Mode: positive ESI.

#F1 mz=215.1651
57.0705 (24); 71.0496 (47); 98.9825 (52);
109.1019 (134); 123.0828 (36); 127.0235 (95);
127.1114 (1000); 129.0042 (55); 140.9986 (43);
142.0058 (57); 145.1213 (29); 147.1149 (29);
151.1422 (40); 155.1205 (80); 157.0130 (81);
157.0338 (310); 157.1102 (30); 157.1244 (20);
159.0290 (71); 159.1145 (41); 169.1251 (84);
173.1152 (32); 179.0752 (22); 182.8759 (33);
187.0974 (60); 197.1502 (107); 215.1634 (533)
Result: Ion formula probably C12H23O3+. Retention 1308 s.
Fragment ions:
  215.1634 C12H23O3+ precursor
  127.1114 C8H15O+ (C4H8O2 lost)
  109.1019 C8H13+
  71.0496 C4H7O+
Ranked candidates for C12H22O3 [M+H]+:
  1-(4,5-dimethyloxolan-2-yl)ethyl 2-methylpropanoate, CC(C)C(=O)OC(C)C1CC(C)C(C)O1: 0.19
  (3-methyloxiran-2-yl)methyl octanoate, CCCCCCCC(=O)OCC1OC1C: 0.09
  CCCCCCCC(=O)OCCC(C)=O (in silico): 0.03
  other: 0.69

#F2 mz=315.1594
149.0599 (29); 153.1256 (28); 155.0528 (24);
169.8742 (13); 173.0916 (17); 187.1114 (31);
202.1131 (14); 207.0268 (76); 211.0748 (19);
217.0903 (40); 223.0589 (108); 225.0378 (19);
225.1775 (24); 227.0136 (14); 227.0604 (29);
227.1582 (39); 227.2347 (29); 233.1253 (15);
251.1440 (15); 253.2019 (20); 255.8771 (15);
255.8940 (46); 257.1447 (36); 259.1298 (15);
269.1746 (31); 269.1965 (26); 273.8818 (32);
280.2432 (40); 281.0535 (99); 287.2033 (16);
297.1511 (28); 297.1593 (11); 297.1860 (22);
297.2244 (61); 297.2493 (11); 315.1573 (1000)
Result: Ion formula probably C17H24NaO4+. Another ion of the same compound would help confirm this. Retention 1281 s.

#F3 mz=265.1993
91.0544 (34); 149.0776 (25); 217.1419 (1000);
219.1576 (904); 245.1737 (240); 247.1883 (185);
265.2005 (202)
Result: Losses from the precursor: H2O to 247.1883, C2H6O to 219.1576. No confident formula. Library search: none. Retention 1301 s.

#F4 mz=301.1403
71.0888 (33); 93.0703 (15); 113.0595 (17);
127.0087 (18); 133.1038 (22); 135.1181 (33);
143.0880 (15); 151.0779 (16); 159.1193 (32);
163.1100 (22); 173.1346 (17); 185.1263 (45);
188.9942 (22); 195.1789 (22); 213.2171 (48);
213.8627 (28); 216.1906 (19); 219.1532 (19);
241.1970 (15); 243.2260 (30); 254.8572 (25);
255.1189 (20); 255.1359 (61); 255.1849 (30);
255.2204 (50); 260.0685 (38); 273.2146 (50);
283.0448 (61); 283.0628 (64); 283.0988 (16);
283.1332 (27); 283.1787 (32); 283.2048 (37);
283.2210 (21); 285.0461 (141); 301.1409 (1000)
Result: Ion formula probably C16H22NaO4+. The call may need more than this one scan. Retention 1314 s.

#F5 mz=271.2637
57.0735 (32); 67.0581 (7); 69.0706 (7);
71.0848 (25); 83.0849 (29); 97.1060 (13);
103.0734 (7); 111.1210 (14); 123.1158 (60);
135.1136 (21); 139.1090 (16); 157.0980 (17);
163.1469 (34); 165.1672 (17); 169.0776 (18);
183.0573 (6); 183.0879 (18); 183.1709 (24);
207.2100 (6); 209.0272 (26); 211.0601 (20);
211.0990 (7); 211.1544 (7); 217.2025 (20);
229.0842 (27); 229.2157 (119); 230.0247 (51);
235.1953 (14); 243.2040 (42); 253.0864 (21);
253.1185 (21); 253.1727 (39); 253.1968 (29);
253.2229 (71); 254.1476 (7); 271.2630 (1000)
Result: C17H35O2+; most likely C17H34O2 as [M+H]+. No structure assigned. Retention 1319 s.

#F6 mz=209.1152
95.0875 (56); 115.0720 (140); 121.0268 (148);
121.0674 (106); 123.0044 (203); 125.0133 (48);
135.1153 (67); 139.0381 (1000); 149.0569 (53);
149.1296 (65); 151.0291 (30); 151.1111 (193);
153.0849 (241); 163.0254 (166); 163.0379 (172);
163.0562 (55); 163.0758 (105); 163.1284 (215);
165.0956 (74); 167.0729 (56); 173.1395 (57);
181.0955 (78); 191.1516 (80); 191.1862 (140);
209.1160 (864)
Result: Ion formula probably C10H18NaO3+. Retention 1319 s.
Fragment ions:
  209.1160 C10H18NaO3+ precursor
  151.1111 C10H15O+ (H3NaO2 lost)
  149.0569 C7H10NaO2+ (C3H8O lost)
  139.0381 C5H8NaO3+ (C5H10 lost)
  123.0044 C4H4NaO3+ (C6H14 lost)
  121.0268 C5H6NaO2+ (C5H12O lost)

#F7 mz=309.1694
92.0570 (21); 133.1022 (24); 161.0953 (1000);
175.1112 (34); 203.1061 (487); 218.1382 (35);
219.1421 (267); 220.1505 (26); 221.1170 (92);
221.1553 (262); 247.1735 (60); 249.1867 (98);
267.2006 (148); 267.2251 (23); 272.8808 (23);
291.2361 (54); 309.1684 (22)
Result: Ion formula probably C17H25O5+. The call may need more than this one scan. Retention 1309 s.
Fragment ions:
  309.1684 C17H25O5+ precursor
  221.1553 C14H21O2+ (C3H4O3 lost)
  221.1170 C13H17O3+ (C4H8O2 lost)
  203.1061 C13H15O2+
  161.0953 C11H13O+

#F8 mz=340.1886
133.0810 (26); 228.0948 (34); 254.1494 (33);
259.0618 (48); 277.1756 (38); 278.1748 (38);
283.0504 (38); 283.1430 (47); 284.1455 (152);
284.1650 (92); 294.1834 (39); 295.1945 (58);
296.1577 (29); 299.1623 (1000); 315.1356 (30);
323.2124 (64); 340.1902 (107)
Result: Tentative formulas, best first: C21H26NO3+ (score 0.45, explains 55%). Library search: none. Retention 1312 s.

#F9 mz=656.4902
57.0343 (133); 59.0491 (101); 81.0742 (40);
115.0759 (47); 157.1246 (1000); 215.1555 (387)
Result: Ion formula probably C33H70NO11+. This scan alone may not settle the call. Some main peaks are unassigned, so the spectrum may be mixed. Retention 1286 s.

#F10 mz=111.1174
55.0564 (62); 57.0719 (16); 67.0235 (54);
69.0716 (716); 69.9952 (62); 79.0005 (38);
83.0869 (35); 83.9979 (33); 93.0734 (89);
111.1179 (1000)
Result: Ion formula probably C8H15+. Possibly formed in the source. Retention 1316 s.

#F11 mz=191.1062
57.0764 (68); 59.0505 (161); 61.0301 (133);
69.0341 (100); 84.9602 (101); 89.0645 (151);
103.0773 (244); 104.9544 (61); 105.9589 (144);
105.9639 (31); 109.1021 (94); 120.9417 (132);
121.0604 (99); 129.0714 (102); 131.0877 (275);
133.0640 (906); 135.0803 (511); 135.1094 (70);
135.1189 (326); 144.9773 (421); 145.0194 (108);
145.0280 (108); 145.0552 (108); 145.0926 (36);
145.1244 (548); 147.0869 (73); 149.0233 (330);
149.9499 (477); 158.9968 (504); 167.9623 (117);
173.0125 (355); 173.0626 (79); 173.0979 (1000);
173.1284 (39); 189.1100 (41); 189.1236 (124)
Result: Small ions: 109.1021 C8H13+, 59.0505 C3H7O+. No confident formula. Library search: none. Retention 1305 s.

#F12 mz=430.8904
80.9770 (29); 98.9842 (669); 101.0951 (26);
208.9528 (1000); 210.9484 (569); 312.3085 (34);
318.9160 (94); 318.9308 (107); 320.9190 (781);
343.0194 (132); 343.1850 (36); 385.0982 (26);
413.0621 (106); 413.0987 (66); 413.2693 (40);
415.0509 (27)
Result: Reads as inorganic or metal-containing ion. Retention 1283 s.

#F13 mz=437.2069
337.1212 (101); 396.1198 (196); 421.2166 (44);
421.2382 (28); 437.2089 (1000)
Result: Ion formula C18H39KO7P+; adduct and structure open. Another ion of the same compound would help confirm this. Retention 1295 s.

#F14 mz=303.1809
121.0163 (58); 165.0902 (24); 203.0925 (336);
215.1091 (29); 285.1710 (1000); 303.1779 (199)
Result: Losses from the precursor: H2O to 285.1710. Tentative formulas, best first: C15H27O6+ (score 0.81, explains 73%); C16H23N4O2+ (score 0.18, explains 84%). If right, neutral C15H26O6, [M+H]+. Under C15H27O6+: fragment formulas: 285.1710 C15H25O5+, 203.0925 C9H15O5+. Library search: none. Retention 1288 s.

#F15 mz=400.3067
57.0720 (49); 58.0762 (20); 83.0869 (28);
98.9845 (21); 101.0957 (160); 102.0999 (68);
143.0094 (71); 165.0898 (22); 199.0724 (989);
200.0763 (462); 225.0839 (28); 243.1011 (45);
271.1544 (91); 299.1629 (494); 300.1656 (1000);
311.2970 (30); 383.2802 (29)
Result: Ion formula probably C22H42NO5+. Another ion of the same compound would help confirm this. Some main peaks are unassigned, so the spectrum may be mixed. Retention 1294 s.

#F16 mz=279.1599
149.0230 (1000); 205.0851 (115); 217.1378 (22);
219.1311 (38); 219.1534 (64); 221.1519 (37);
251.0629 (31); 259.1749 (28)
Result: Tentatively Dibutyl phthalate, CCCCOC(=O)c1ccccc1C(=O)OCCCC or a related isomer (C16H22O4, [M+H]+). Class: Benzene and substituted derivatives. Retention 1302 s.
Fragment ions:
  205.0851 C12H13O3+ (C4H10O lost)
  149.0230 C8H5O3+
Ranked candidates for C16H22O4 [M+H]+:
  Dibutyl phthalate, CCCCOC(=O)c1ccccc1C(=O)OCCCC: 0.53
  Butyl isobutyl phthalate, CCCCOC(=O)c1ccccc1C(=O)OCC(C)C: 0.07
  Octyl hydrogen phthalate, CCCCCCCCOC(=O)c1ccccc1C(=O)O: 0.04
  other: 0.36

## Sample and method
Organism or sample type: Aspergillus sydowii
Instrument: TripleTOF 5600
Sample: treatment: 1 M NaCl (optimal); strain: EXF-12860; method: TripleTOF 5600+ positive, Phenyl-Hexyl nanoLC; time: 4 days; material: culture supernatant
Data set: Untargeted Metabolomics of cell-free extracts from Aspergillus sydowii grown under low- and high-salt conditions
